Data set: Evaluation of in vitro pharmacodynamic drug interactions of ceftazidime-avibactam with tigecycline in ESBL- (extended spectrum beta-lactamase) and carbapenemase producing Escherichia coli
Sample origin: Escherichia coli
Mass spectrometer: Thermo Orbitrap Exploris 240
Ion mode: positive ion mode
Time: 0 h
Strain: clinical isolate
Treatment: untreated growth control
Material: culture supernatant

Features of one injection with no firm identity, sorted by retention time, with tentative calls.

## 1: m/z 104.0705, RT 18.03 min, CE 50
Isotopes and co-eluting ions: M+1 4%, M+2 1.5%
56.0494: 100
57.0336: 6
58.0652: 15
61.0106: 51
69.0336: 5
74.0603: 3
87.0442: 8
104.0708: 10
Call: Neutral losses: CH2O2 to 58.0652. Ion C4H10NO2+, likely [M+H]+ of C4H9NO2; structure open. Confidence 0.86.
Structure candidates for C4H9NO2 [M+H]+, most likely first: 0.11 (3-aminooxetan-3-yl)methanol, NC1(CO)COC1 | 0.89 other

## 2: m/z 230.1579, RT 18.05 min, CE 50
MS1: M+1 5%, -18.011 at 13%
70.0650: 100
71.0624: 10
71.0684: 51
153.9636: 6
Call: Ion C11H21N2O3+, likely [M+H]+ of C11H20N2O3; structure open. What was isolated is the M+1 isotope of that ion. Confidence 0.72.

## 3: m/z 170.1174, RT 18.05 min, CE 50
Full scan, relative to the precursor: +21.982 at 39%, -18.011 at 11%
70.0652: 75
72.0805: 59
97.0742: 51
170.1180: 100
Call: Assigned ions: 72.0805 C4H10N+, 70.0652 C4H8N+. Ion C9H16NO2+, likely [M+H]+ of C9H15NO2; structure open. Confidence 0.84.

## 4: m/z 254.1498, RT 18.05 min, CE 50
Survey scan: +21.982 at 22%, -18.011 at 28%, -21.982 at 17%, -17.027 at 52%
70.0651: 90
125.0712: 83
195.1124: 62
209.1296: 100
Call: Peaks explained: 195.1124 C10H15N2O2+, 125.0712 C6H9N2O+, 70.0651 C4H8N+. Tentative composition C12H20N3O3+. Confidence 0.70.

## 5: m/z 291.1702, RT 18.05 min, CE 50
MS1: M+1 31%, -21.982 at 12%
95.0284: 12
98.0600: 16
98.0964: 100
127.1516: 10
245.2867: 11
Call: Peaks explained: 98.0964 C6H12N+, 98.0600 C5H8NO+. Ion C16H23N2O3+, likely [M+H]+ of C16H22N2O3; structure open. Confidence 0.84.
Structure candidates for C16H22N2O3 [M+H]+, most likely first: 0.34 ethyl piperidinoacetylaminobenzoate, CCOC(=O)c1ccc(NC(=O)CN2CCCCC2)cc1 | 0.03 methyl 4-(3-piperidin-1-ylpropanoylamino)benzoate, COC(=O)c1ccc(NC(=O)CCN2CCCCC2)cc1 | 0.63 other

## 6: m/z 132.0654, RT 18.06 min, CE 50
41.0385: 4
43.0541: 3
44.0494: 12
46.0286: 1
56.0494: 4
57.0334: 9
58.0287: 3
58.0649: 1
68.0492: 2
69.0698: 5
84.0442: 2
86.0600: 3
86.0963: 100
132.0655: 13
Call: Assigned ions: 57.0334 C3H5O+, 44.0494 C2H6N+. Ion formula C5H10NO3+; adduct and structure open. Some main peaks are unassigned, so the spectrum may be mixed. The spectrum may be mixed.

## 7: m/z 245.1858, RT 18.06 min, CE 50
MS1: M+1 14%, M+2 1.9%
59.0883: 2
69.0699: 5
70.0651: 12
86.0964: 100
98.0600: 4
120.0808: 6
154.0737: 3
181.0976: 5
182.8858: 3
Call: Fragment formulas: 120.0808 C8H10N+, 86.0964 C5H12N+, 70.0651 C4H8N+, 69.0699 C5H9+. Tentatively H-Leu-Ile-OH, CCC(C)C(NC(=O)C(N)CC(C)C)C(=O)O or a related isomer (C12H24N2O3, [M+H]+). Likely class: Carboxylic acids and derivatives. Confidence 0.57.

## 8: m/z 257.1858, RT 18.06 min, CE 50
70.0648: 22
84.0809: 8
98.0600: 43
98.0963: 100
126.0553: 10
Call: Assigned ions: 98.0963 C6H12N+, 98.0600 C5H8NO+, 70.0648 C4H8N+. Tentative composition C13H25N2O3+. Confidence 0.83. The spectrum may be mixed.

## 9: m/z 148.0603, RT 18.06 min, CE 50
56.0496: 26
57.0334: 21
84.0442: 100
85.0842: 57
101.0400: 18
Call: Neutral losses: CH2O2 + H2O to 84.0442. Fragment formulas: 84.0442 C4H6NO+, 56.0496 C3H6N+. Ion C5H10NO4+, likely [M+H]+ of C5H9NO4; structure open. Likely class: Carboxylic acids and derivatives. Confidence 0.86. The spectrum may be mixed.
Structure candidates for C5H9NO4 [M+H]+, most likely first: 0.43 glutamic acid, NC(CCC(=O)O)C(=O)O | 0.05 4-Hydroxyglutamate semialdehyde, NC(CC(O)C=O)C(=O)O | 0.04 2-amino-3-(3-hydroxyoxiran-2-yl)propanoic acid, NC(CC1OC1O)C(=O)O | 0.03 2-Oxo-4-hydroxy-5-aminovalerate, NCC(O)CC(=O)C(=O)O | 0.45 other

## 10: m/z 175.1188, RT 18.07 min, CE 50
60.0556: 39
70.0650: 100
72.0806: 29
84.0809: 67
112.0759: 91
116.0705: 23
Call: Assigned ions: 116.0705 C5H10NO2+, 84.0809 C5H10N+, 72.0806 C4H10N+, 70.0650 C4H8N+. Likely Arginine, NC(N)=NCCCC(N)C(=O)O (C6H14N4O2, [M+H]+). Confidence 0.79. The spectrum may be mixed.
Structure candidates for C6H14N4O2 [M+H]+, most likely first: 0.79 Arginine, NC(N)=NCCCC(N)C(=O)O | 0.21 other

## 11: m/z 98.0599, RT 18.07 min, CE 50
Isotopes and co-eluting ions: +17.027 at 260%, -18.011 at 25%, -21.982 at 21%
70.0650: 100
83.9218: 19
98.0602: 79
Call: Neutral losses: CO to 70.0650. [M+H-H2O]+ of C5H9NO2; best candidate, uncertain: Proline, O=C(O)C1CCCN1. This scan alone may not settle the call. Confidence 0.53.
Structure candidates for C5H9NO2 [M+H-H2O]+, most likely first: 0.53 Proline, O=C(O)C1CCCN1 | 0.47 other

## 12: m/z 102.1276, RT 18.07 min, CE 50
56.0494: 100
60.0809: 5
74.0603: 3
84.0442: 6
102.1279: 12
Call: Ion formula C6H16N+; adduct and structure open. The spectrum may be mixed.

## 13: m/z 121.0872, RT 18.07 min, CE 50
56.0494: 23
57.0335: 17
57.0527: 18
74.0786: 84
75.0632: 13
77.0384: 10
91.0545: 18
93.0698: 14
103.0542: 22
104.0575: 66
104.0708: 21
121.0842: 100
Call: By mass alone: 93.0698 C7H9+, 91.0545 C7H7+, 77.0384 C6H5+, 56.0494 C3H6N+. Commonly read as 91.0545 (benzyl or tropylium), though other structures fit. No formula scored well. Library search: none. The spectrum may be mixed.

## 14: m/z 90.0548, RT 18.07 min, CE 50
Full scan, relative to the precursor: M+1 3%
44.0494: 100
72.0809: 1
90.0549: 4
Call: Neutral losses: CH2O2 to 44.0494. [M+H]+ of C3H7NO2; best candidate, uncertain: Alanine, CC(N)C(=O)O. Confidence 0.51.
Structure candidates for C3H7NO2 [M+H]+, most likely first: 0.51 Alanine, CC(N)C(=O)O | 0.13 Sarcosine, CNCC(=O)O | 0.36 other

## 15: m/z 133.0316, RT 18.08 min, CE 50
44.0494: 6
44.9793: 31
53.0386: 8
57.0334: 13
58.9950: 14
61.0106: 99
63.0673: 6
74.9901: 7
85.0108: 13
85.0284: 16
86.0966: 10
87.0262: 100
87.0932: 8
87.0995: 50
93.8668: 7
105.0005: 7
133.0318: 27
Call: Neutral losses: CH2O2 to 87.0262. Fragment formulas: 87.0262 C4H7S+, 85.0284 C4H5O2+, 61.0106 C2H5S+, 58.9950 C2H3S+, 57.0334 C3H5O+, 44.9793 CHS+. Ion C5H9O2S+, likely [M+H]+ of C5H8O2S; structure open. Confidence 0.73. The spectrum may be mixed.
Structure candidates for C5H8O2S [M+H]+, most likely first: 0.19 3-methylsulfanyloxolan-2-one, CSC1CCOC1=O | 0.81 other
